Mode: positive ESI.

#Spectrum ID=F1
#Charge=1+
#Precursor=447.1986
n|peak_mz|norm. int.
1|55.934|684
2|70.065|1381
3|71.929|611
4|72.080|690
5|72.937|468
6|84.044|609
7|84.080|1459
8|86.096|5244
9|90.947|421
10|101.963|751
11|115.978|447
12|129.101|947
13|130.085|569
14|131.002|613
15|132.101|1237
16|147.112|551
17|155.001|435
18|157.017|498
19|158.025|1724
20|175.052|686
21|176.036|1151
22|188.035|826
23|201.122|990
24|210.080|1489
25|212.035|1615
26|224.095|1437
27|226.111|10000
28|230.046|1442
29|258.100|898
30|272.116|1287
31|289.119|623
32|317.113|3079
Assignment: Low-mass fragments fit 147.112 C6H15N2O2+, 132.101 C6H14NO2+, 130.085 C6H12NO2+, 129.101 C6H13N2O+, 86.096 C5H12N+, 84.080 C5H10N+, 84.044 C4H6NO+, 72.080 C4H10N+, 70.065 C4H8N+. Possible markers: 86.096 (leucine or isoleucine immonium). Retention 1.1 min.

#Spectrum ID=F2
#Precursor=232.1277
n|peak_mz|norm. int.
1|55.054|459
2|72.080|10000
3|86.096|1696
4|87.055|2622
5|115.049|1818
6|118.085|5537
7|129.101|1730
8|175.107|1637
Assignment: [M+H]+ of C9H17N3O4; a weak lead is Gly-Gly-Val, CC(C)C(NC(=O)CNC(=O)CN)C(=O)O or something close to it. Likely class: Carboxylic acids and derivatives. Retention 1.1 min.
Ranked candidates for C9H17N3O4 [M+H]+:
  Gly-Gly-Val, CC(C)C(NC(=O)CNC(=O)CN)C(=O)O: 0.65
  2-[[2-[(2-aminoacetyl)amino]acetyl]amino]pentanoic acid, CCCC(NC(=O)CNC(=O)CN)C(=O)O: 0.05
  other: 0.30
Annotated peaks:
  175.107 = C7H15N2O3+ loss of C2H3NO
  129.101 = C6H13N2O+
  118.085 = C5H12NO2+
  115.049 = C4H7N2O2+
  87.055 = C3H7N2O+
  86.096 = C5H12N+
  72.080 = C4H10N+
  55.054 = C4H7+

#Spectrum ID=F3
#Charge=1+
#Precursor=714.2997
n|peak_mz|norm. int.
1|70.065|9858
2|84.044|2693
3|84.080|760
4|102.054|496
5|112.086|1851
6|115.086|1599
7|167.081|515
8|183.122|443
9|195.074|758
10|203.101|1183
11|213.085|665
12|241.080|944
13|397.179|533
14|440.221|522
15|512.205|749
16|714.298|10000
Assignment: Candidate ion formulas, none certain: C27H48N5O17+ 0.30. Low-mass fragments fit 115.086 C5H11N2O+, 112.086 C5H10N3+, 102.054 C4H8NO2+, 84.080 C5H10N+, 84.044 C4H6NO+, 70.065 C4H8N+. Possible markers: 84.044 (glutamate or glutamine fragment), 70.065 (proline immonium). Retention 1.1 min.

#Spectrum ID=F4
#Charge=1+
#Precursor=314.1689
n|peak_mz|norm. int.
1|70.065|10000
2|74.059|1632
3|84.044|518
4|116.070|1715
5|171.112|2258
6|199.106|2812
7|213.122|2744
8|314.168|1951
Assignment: Likely Thr-Pro-Pro, CC(O)C(N)C(=O)N1CCCC1C(=O)N1CCCC1C(=O)O or a close isomer (C14H23N3O5, [M+H]+). Likely class: Polypeptides. Retention 1.2 min.
Ranked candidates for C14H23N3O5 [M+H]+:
  Thr-Pro-Pro, CC(O)C(N)C(=O)N1CCCC1C(=O)N1CCCC1C(=O)O: 0.77
  other: 0.23
Annotated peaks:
  314.168 = precursor
  213.122 = C10H17N2O3+
  199.106 = C9H15N2O3+
  171.112 = C8H15N2O2+
  116.070 = C5H10NO2+
  84.044 = C4H6NO+
  74.059 = C3H8NO+
  70.065 = C4H8N+

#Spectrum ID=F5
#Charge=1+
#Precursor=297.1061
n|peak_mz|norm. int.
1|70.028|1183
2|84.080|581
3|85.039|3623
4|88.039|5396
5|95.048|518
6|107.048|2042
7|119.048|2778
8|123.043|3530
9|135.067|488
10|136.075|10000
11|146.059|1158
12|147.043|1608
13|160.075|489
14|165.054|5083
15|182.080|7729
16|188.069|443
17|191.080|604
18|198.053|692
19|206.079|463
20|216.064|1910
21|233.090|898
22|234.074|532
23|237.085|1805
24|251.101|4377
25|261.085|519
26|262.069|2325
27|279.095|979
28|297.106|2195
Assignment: Likely Aspartyltyrosine, NC(CC(=O)O)C(=O)NC(Cc1ccc(O)cc1)C(=O)O or a close isomer (C13H16N2O6, [M+H]+). Likely class: Carboxylic acids and derivatives. Retention 1.2 min.
Ranked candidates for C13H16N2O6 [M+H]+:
  Aspartyltyrosine, NC(CC(=O)O)C(=O)NC(Cc1ccc(O)cc1)C(=O)O: 0.73
  NC(CC(=O)NC(Cc1ccc(O)cc1)C(=O)O)C(=O)O: 0.04
  other: 0.23
Annotated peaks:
  297.106 = precursor
  279.095 = C13H15N2O5+ loss of H2O
  262.069 = C13H12NO5+ loss of H2O + NH3
  261.085 = C13H13N2O4+ loss of 2 H2O
  251.101 = C12H15N2O4+ loss of CH2O2
  237.085 = C11H13N2O4+ loss of C2H4O2
  234.074 = C12H12NO4+ loss of CH5NO2
  233.090 = C12H13N2O3+ loss of CH2O2 + H2O
  216.064 = C12H10NO3+ loss of CH7NO3
  206.079 = C11H12NO3+ loss of C2H5NO3
  198.053 = C12H8NO2+ loss of CH9NO4
  191.080 = C10H11N2O2+
  188.069 = C11H10NO2+
  182.080 = C9H12NO3+
  165.054 = C9H9O3+
  160.075 = C10H10NO+
  147.043 = C9H7O2+
  146.059 = C9H8NO+
  136.075 = C8H10NO+
  123.043 = C7H7O2+
  119.048 = C8H7O+
  107.048 = C7H7O+
  95.048 = C6H7O+
  88.039 = C3H6NO2+
  85.039 = C3H5N2O+
  84.080 = C5H10N+
  70.028 = C3H4NO+

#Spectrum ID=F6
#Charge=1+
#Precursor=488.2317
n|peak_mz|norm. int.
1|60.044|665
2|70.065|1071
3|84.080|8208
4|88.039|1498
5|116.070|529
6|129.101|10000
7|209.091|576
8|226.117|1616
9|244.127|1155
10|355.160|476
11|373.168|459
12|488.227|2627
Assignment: Likely Ac-SDKP, CC(=O)NC(CO)C(=O)NC(CC(=O)O)C(=O)NC(CCCCN)C(=O)N1CCCC1C(=O)O or a close isomer (C20H33N5O9, [M+H]+). Likely class: Polypeptides. Retention 1.2 min.
Ranked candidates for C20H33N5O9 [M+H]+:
  Ac-SDKP, CC(=O)NC(CO)C(=O)NC(CC(=O)O)C(=O)NC(CCCCN)C(=O)N1CCCC1C(=O)O: 0.73
  other: 0.27
Annotated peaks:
  488.227 = precursor
  373.168 = C15H25N4O7+
  244.127 = C10H18N3O4+
  226.117 = C10H16N3O3+
  209.091 = C10H13N2O3+
  129.101 = C6H13N2O+
  116.070 = C5H10NO2+
  88.039 = C3H6NO2+
  84.080 = C5H10N+
  70.065 = C4H8N+
  60.044 = C2H6NO+

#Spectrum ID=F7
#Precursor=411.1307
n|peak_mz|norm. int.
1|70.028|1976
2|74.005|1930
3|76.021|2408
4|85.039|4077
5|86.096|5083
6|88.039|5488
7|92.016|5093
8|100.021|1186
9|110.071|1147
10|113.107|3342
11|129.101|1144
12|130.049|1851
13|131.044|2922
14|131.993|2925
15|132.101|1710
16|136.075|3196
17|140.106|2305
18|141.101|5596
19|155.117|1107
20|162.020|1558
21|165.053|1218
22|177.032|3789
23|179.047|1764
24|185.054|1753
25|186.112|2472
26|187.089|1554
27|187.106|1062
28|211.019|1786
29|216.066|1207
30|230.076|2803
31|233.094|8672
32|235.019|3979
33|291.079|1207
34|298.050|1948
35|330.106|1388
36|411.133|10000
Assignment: Candidate ion formulas, none certain: C17H23N4O6S+ 0.33. Low-mass fragments fit 155.117 C8H15N2O+, 141.101 C7H13N2O+, 140.106 C8H14NO+, 136.075 C8H10NO+, 130.049 C5H8NO3+, 113.107 C6H13N2+, 88.039 C3H6NO2+, 86.096 C5H12N+, 85.039 C3H5N2O+, 70.028 C3H4NO+. Possible markers: 136.075 (tyrosine immonium), 86.096 (leucine or isoleucine immonium). Retention 1.2 min.

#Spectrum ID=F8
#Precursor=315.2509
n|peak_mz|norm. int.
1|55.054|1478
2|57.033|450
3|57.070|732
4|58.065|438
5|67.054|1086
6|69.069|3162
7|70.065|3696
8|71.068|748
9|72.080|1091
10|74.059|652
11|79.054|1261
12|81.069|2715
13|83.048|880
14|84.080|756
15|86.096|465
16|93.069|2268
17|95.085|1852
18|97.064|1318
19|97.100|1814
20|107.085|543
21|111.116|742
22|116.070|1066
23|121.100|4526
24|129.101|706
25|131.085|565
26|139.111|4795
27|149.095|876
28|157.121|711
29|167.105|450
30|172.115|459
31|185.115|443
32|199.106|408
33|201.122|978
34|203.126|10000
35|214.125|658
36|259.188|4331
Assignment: Losses from the precursor: C4H8 to 259.188. Low-mass fragments fit 111.116 C8H15+, 107.085 C8H11+, 97.100 C7H13+, 95.085 C7H11+, 93.069 C7H9+, 84.080 C5H10N+, 81.069 C6H9+, 79.054 C6H7+, 74.059 C3H8NO+, 72.080 C4H10N+, 70.065 C4H8N+, 69.069 C5H9+, 67.054 C5H7+, 57.070 C4H9+, 55.054 C4H7+. Possible markers: 70.065 (proline immonium). Retention 1.3 min.

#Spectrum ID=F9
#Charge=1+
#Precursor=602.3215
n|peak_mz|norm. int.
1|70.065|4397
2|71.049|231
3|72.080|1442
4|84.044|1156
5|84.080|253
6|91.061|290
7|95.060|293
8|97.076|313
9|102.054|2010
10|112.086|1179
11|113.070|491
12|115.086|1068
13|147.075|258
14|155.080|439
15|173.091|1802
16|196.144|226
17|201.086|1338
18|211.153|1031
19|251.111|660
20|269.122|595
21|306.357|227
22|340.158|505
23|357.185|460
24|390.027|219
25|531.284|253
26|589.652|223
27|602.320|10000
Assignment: Low-mass fragments fit 173.091 C7H13N2O3+, 147.075 C5H11N2O3+, 115.086 C5H11N2O+, 113.070 C5H9N2O+, 112.086 C5H10N3+, 102.054 C4H8NO2+, 97.076 C5H9N2+, 95.060 C5H7N2+, 84.080 C5H10N+, 84.044 C4H6NO+, 72.080 C4H10N+, 71.049 C4H7O+, 70.065 C4H8N+. Possible markers: 84.044 (glutamate or glutamine fragment), 70.065 (proline immonium). Retention 1.3 min.

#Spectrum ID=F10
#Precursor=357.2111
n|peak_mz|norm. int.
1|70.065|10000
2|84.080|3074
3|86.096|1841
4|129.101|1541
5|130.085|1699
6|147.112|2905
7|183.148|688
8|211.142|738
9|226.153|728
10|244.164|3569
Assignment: Ion C16H29N4O5+, likely [M+H]+ of C16H28N4O5; structure open. This scan alone may not settle the call. Retention 1.3 min.
Ranked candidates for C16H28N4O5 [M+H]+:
  CC(=O)NC(C)C(=O)NC(CCCCN)C(=O)N1CCCC1C(=O)O (in silico): 0.16
  other: 0.84
Annotated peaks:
  244.164 = C11H22N3O3+
  226.153 = C11H20N3O2+
  211.142 = C11H19N2O2+
  183.148 = C10H19N2O+
  147.112 = C6H15N2O2+
  130.085 = C6H12NO2+
  129.101 = C6H13N2O+
  86.096 = C5H12N+
  84.080 = C5H10N+
  70.065 = C4H8N+

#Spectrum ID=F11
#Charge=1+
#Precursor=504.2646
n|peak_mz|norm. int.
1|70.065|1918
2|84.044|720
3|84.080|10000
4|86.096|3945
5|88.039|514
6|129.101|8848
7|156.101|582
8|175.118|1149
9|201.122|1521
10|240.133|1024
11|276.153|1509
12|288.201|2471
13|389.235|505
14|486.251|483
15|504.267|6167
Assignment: Candidate ion formulas, none certain: C21H38N5O9+ 0.09. Low-mass fragments fit 129.101 C6H13N2O+, 88.039 C3H6NO2+, 86.096 C5H12N+, 84.080 C5H10N+, 84.044 C4H6NO+, 70.065 C4H8N+. Possible markers: 86.096 (leucine or isoleucine immonium), 84.080 (lysine or pipecolate immonium), 70.065 (proline immonium). Retention 1.3 min.

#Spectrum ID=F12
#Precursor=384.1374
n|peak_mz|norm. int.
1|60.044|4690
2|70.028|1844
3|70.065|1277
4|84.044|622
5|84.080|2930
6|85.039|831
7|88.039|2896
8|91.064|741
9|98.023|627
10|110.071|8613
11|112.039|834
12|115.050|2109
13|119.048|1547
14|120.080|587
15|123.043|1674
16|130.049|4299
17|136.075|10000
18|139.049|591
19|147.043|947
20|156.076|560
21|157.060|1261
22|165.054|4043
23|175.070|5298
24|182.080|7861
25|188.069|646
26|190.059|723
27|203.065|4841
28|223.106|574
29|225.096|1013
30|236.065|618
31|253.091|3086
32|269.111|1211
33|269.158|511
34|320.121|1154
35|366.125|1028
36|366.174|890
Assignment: [M+H]+ of C16H21N3O8; a weak lead is Asp-Ser-Tyr, NC(CC(=O)O)C(=O)NC(CO)C(=O)NC(Cc1ccc(O)cc1)C(=O)O or something close to it. Likely class: Polypeptides. Retention 1.3 min.
Ranked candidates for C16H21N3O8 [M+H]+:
  Asp-Ser-Tyr, NC(CC(=O)O)C(=O)NC(CO)C(=O)NC(Cc1ccc(O)cc1)C(=O)O: 0.56
  other: 0.44
Annotated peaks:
  366.125 = C16H20N3O7+ loss of H2O
  320.121 = C15H18N3O5+ loss of CH2O2 + H2O
  269.111 = C12H17N2O5+
  253.091 = C9H17O8+
  236.065 = C10H10N3O4+
  225.096 = C8H17O7+
  223.106 = C11H15N2O3+
  203.065 = C7H11N2O5+
  190.059 = C9H8N3O2+
  188.069 = C11H10NO2+
  182.080 = C9H12NO3+
  175.070 = C6H11N2O4+
  165.054 = C9H9O3+
  157.060 = C6H9N2O3+
  156.076 = C6H10N3O2+
  147.043 = C9H7O2+
  139.049 = C6H7N2O2+
  136.075 = C8H10NO+
  130.049 = C5H8NO3+
  123.043 = C7H7O2+
  120.080 = C8H10N+
  119.048 = C8H7O+
  115.050 = C4H7N2O2+
  112.039 = C5H6NO2+
  110.071 = C5H8N3+
  98.023 = C4H4NO2+
  88.039 = C3H6NO2+
  85.039 = C3H5N2O+
  84.080 = C5H10N+
  84.044 = C4H6NO+
  70.065 = C4H8N+
  70.028 = C3H4NO+
  60.044 = C2H6NO+

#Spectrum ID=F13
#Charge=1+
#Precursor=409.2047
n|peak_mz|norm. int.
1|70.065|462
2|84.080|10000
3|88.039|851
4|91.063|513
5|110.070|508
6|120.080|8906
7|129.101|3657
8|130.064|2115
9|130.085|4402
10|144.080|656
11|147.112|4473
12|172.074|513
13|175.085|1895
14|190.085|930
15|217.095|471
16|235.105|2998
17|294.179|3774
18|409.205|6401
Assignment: [M+H]+ of C19H28N4O6; a weak lead is Asp-Phe-Lys, NCCCCC(NC(=O)C(Cc1ccccc1)NC(=O)C(N)CC(=O)O)C(=O)O or something close to it. Retention 1.3 min.
Ranked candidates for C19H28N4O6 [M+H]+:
  Asp-Phe-Lys, NCCCCC(NC(=O)C(Cc1ccccc1)NC(=O)C(N)CC(=O)O)C(=O)O: 0.67
  other: 0.33
Annotated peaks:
  409.205 = precursor
  294.179 = C15H24N3O3+
  235.105 = C12H15N2O3+
  217.095 = C12H13N2O2+
  190.085 = C11H12NO2+
  175.085 = C10H11N2O+
  172.074 = C11H10NO+
  147.112 = C6H15N2O2+
  144.080 = C10H10N+
  130.085 = C6H12NO2+
  130.064 = C9H8N+
  129.101 = C6H13N2O+
  120.080 = C8H10N+
  110.070 = C5H8N3+
  88.039 = C3H6NO2+
  84.080 = C5H10N+
  70.065 = C4H8N+

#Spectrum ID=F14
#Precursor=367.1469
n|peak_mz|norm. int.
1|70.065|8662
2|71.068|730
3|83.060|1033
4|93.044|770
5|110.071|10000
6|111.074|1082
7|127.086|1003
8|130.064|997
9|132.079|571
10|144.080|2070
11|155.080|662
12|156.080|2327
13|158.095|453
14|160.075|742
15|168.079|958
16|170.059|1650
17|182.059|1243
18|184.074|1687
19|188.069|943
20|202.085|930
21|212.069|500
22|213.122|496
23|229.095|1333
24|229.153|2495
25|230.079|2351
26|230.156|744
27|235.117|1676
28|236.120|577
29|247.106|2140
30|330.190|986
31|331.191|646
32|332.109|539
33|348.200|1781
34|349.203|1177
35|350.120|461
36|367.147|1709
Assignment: Best ion formula, uncertain: C17H23N2O7+. This scan alone may not settle the call. Retention 1.3 min.
Annotated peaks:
  367.147 = precursor
  350.120 = C17H20NO7+ loss of NH3
  332.109 = C17H18NO6+ loss of H2O + NH3
  247.106 = C13H15N2O3+
  235.117 = C10H19O6+
  230.079 = C13H12NO3+
  229.095 = C13H13N2O2+
  213.122 = C10H17N2O3+
  202.085 = C12H12NO2+
  188.069 = C11H10NO2+
  184.074 = C12H10NO+
  182.059 = C12H8NO+
  170.059 = C11H8NO+
  168.079 = C12H10N+
  160.075 = C10H10NO+
  158.095 = C11H12N+
  156.080 = C11H10N+
  155.080 = C7H11N2O2+
  144.080 = C10H10N+
  132.079 = C9H10N+
  130.064 = C9H8N+
  127.086 = C6H11N2O+
  93.044 = C5H5N2+
  83.060 = C4H7N2+
  70.065 = C4H8N+

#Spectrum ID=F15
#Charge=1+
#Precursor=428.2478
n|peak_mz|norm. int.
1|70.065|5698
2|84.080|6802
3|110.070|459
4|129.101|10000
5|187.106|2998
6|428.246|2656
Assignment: Best ion formula, uncertain: C19H34N5O6+. This ion alone may not settle the call. Retention 1.4 min.
Annotated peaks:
  428.246 = precursor
  187.106 = C8H15N2O3+
  129.101 = C6H13N2O+
  110.070 = C5H8N3+
  84.080 = C5H10N+
  70.065 = C4H8N+

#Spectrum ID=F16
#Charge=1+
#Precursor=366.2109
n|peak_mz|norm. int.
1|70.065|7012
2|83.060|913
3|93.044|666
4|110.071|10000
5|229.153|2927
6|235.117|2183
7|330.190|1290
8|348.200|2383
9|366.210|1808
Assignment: Ion C17H28N5O4+, likely [M+H]+ of C17H27N5O4; structure open. Retention 1.4 min.
Ranked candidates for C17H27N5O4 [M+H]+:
  CC(C)CC(NC(=O)C1CCCN1C(=O)C(N)Cc1cnc[nH]1)C(=O)O: 0.28
  CCC(C)C(NC(=O)C1CCCN1C(=O)C(N)Cc1cnc[nH]1)C(=O)O: 0.17
  other: 0.55
Annotated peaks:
  366.210 = precursor
  348.200 = C17H26N5O3+ loss of H2O
  330.190 = C17H24N5O2+ loss of 2 H2O
  235.117 = C11H15N4O2+
  229.153 = C11H21N2O3+
  110.071 = C5H8N3+
  93.044 = C5H5N2+
  83.060 = C4H7N2+
  70.065 = C4H8N+

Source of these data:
Source: Homo sapiens
MS platform: Q Exactive
Sample: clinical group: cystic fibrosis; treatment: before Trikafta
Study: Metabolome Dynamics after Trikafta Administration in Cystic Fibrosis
